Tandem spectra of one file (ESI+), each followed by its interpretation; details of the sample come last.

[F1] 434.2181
{88.0764, 30}, {91.0549, 51} [C7H7+], {105.0704, 77} [C8H9+], {107.0861, 59} [C8H11+], {109.1017, 32}, {121.0659, 44} [C8H9O+],
{121.1013, 55} [C9H13+], {143.1069, 80} [C8H15O2+], {149.0601, 73} [C9H9O2+], {162.0766, 30}, {167.0704, 75} [C9H11O3+], {167.1434, 30},
{177.0551, 32}, {181.0502, 201} [C9H9O4+], {197.0966, 203} [C14H13O+], {207.0814, 59} [C15H11O+], {209.0816, 175} [C11H13O4+], {219.1750, 89} [C15H23O+],
{233.0815, 54} [C13H13O4+], {255.1024, 999} [C16H15O3+ (loss of C7H17NO4)], {256.1054, 202}, {417.1544, 59}
What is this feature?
Likely formula C23H28O7 ([M+NH4]+, ion C23H32NO7+). (p = 0.82). Observed at 12.1 min.

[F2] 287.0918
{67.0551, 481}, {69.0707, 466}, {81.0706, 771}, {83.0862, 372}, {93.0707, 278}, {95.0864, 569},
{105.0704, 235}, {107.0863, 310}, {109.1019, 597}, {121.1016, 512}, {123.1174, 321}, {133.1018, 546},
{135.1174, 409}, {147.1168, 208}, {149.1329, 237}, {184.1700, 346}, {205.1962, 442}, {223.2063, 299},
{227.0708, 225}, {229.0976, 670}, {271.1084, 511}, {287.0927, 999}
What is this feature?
Tentative composition C16H15O5+. Observed at 12.1 min.

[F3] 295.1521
{67.0550, 43} [C5H7+], {69.0707, 39} [C5H9+], {79.0548, 20} [C6H7+], {81.0705, 51} [C6H9+], {88.0763, 74}, {91.0548, 39} [C7H7+],
{93.0704, 50} [C7H9+], {95.0862, 55} [C7H11+], {105.0703, 39} [C8H9+ (loss of C6H15NaO5)], {109.1017, 43} [C8H13+ (loss of C6H11NaO5)], {119.0858, 48} [C9H11+ (loss of C5H13NaO5)], {121.1016, 21} [C9H13+ (loss of C5H11NaO5)],
{147.0445, 43} [C9H7O2+ (loss of C5H17NaO3)], {150.0551, 44}, {178.0498, 83}, {184.0196, 83}, {211.1315, 137} [C10H20NaO3+ (loss of C4H4O2)], {240.0822, 22},
{251.1619, 22}, {277.1424, 43} [C14H22NaO4+ (loss of H2O)], {277.2162, 51}, {295.1524, 999} [C14H24NaO5+ (precursor)]
Identity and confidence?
Likely formula C14H24O5 ([M+Na]+, ion C14H24NaO5+). (p = 0.84). Observed at 12.1 min.

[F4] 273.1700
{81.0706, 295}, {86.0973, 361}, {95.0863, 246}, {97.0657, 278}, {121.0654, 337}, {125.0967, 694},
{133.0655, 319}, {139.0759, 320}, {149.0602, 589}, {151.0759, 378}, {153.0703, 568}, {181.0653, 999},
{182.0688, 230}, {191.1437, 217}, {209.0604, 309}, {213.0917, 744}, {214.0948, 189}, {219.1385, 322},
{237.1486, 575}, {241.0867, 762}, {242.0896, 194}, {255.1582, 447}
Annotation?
Mass differences fit 2 H2O to 237.1486, 3 H2O to 219.1385. Low-mass fragments fit 125.0967 C8H13O+, 97.0657 C6H9O+, 95.0863 C7H11+, 86.0973 C5H12N+, 81.0706 C6H9+. Possible markers: 86.0973 (leucine or isoleucine immonium). Observed at 12.1 min.

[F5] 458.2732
{69.0342, 7} [C4H5O+], {73.0293, 20} [C3H5O2+], {84.0815, 90} [C5H10N+], {85.0293, 6} [C4H5O2+], {86.0972, 17} [C5H12N+], {97.0292, 5},
{128.0320, 25} [C3H7NNaO3+], {129.1027, 6}, {130.0867, 16} [C6H12NO2+], {145.0494, 5}, {210.1579, 7}, {211.1704, 5},
{353.2304, 153}, {354.2327, 45}, {371.2426, 55} [C18H36NaO6+ (loss of C3H5NO2)], {372.2451, 8}, {396.2743, 82} [C20H39NNaO5+ (loss of CH2O3)], {397.2762, 23},
{440.2643, 76} [C21H39NNaO7+ (loss of H2O)], {441.2679, 26}, {441.3312, 13}, {458.2739, 999} [C21H41NNaO8+ (precursor)]
Which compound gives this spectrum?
Likely formula C21H41NO8 ([M+Na]+, ion C21H41NNaO8+). (p = 0.94). Observed at 12.1 min.

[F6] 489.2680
{69.0707, 34} [C5H9+], {73.0295, 8}, {85.0291, 8}, {86.0971, 6}, {89.0605, 7}, {107.0496, 41} [C7H7O+],
{129.0916, 31} [C7H13O2+], {137.0600, 138} [C8H9O2+], {145.0287, 29} [C9H5O2+], {157.0870, 44} [C8H13O3+], {177.0553, 71} [C10H9O3+], {185.0425, 12} [C6H10NaO5+],
{203.0532, 39} [C6H12NaO6+], {241.1094, 6}, {265.2146, 26} [C15H30NaO2+], {281.2097, 53} [C15H30NaO3+], {309.2055, 39} [C16H30NaO4+ (loss of C6H12O6)], {319.1389, 9},
{327.2148, 275}, {328.2190, 43}, {472.1629, 8}, {489.2687, 999} [C22H42NaO10+ (precursor)]
Annotation?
Likely formula C22H42O10 ([M+Na]+, ion C22H42NaO10+). (p = 0.98). Observed at 12.1 min.

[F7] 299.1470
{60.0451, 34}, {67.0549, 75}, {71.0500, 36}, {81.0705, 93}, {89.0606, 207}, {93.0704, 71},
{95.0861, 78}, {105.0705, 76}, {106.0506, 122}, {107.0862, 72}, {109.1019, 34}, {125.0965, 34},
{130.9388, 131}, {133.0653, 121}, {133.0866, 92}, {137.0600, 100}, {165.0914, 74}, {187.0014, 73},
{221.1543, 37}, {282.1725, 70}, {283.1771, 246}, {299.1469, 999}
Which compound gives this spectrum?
Low-mass fragments fit 133.0866 C6H13O3+, 125.0965 C8H13O+, 109.1019 C8H13+, 107.0862 C8H11+, 106.0506 C3H8NO3+, 105.0705 C8H9+, 95.0861 C7H11+, 93.0704 C7H9+, 89.0606 C4H9O2+, 81.0705 C6H9+, 71.0500 C4H7O+, 67.0549 C5H7+, 60.0451 C2H6NO+. Possible markers: 133.0866 (polyethylene glycol unit), 89.0606 (polyethylene glycol unit). Observed at 12.1 min.

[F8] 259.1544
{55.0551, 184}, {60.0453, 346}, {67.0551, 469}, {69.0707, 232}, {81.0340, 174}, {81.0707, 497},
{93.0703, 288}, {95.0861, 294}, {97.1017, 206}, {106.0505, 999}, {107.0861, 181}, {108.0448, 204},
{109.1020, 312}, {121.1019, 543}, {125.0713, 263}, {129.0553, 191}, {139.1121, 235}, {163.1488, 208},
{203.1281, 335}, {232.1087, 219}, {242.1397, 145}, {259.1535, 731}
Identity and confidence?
Mass differences fit C6H10O5 to 97.1017. Low-mass fragments fit 139.1121 C9H15O+, 129.0553 C6H9O3+, 125.0713 C6H9N2O+, 121.1019 C9H13+, 109.1020 C8H13+, 108.0448 C6H6NO+, 107.0861 C8H11+, 97.1017 C7H13+, 95.0861 C7H11+, 93.0703 C7H9+, 81.0707 C6H9+, 81.0340 C5H5O+, 69.0707 C5H9+. Observed at 12.1 min.

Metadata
Source: Cyrtopodium glutiniferum
MS platform: Q Exactive Plus
Preparation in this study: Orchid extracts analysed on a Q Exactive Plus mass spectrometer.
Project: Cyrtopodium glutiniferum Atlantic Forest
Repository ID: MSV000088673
